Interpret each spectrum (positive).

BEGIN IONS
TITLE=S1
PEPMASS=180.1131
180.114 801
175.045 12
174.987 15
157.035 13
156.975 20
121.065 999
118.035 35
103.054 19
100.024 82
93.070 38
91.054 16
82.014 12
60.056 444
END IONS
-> C9H14N3O+; most likely C9H13N3O as [M+H]+. No structure assigned. Observed at 0.6 min.
Peak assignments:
  m/z 121.065 C8H9O+ (loss of CH5N3)
  m/z 180.114 C9H14N3O+ (precursor)

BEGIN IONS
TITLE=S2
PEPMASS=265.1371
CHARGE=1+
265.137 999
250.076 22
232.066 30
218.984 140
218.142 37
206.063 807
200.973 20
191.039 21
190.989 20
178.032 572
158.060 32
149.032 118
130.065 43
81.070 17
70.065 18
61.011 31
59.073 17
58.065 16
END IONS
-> Neutral losses: C3H9N to 206.063. Fragments with one fitting formula: 130.065 C9H8N+. Ranked ion formulas (unconfirmed): C14H21N2OS+ (score 0.37, explains 66%). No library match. Observed at 0.6 min.

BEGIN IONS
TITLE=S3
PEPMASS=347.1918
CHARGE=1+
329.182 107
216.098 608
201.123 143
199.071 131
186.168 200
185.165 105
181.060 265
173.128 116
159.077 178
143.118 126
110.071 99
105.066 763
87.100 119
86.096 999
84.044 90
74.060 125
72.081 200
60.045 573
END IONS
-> [M+H]+ of C14H26N4O6; a weak lead is Ser-Gln-Ile, CCC(C)C(NC(=O)C(CCC(N)=O)NC(=O)C(N)CO)C(=O)O or something close to it. Observed at 0.6 min.
Peak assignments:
  m/z 60.045 C2H6NO+
  m/z 72.081 C4H10N+
  m/z 74.060 C3H8NO+
  m/z 84.044 C4H6NO+
  m/z 86.096 C5H12N+
  m/z 105.066 C3H9N2O2+
  m/z 110.071 C5H8N3+
  m/z 143.118 C7H15N2O+
  m/z 159.077 C6H11N2O3+ (loss of C8H16N2O3)
  m/z 173.128 C8H17N2O2+ (loss of C6H10N2O4)
  m/z 181.060 C8H9N2O3+ (loss of C6H18N2O3)
  m/z 185.165 C10H21N2O+ (loss of C4H6N2O5)
  m/z 199.071 C8H11N2O4+ (loss of C6H16N2O2)
  m/z 201.123 C9H17N2O3+ (loss of C5H10N2O3)
  m/z 216.098 C8H14N3O4+ (loss of C6H13NO2)
  m/z 329.182 C14H25N4O5+ (loss of H2O)
Ranked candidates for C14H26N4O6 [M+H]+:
  Ser-Gln-Ile, CCC(C)C(NC(=O)C(CCC(N)=O)NC(=O)C(N)CO)C(=O)O: 0.12
  Gln-Ser-Ile, CCC(C)C(NC(=O)C(CO)NC(=O)C(N)CCC(N)=O)C(=O)O: 0.05
  Ser-Gln-Leu, CC(C)CC(NC(=O)C(CCC(N)=O)NC(=O)C(N)CO)C(=O)O: 0.04
  Gln-Ser-Leu, CC(C)CC(NC(=O)C(CO)NC(=O)C(N)CCC(N)=O)C(=O)O: 0.03
  not listed: 0.76

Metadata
Source given for the study: environmental samples
Mass spectrometer: Q Exactive
Study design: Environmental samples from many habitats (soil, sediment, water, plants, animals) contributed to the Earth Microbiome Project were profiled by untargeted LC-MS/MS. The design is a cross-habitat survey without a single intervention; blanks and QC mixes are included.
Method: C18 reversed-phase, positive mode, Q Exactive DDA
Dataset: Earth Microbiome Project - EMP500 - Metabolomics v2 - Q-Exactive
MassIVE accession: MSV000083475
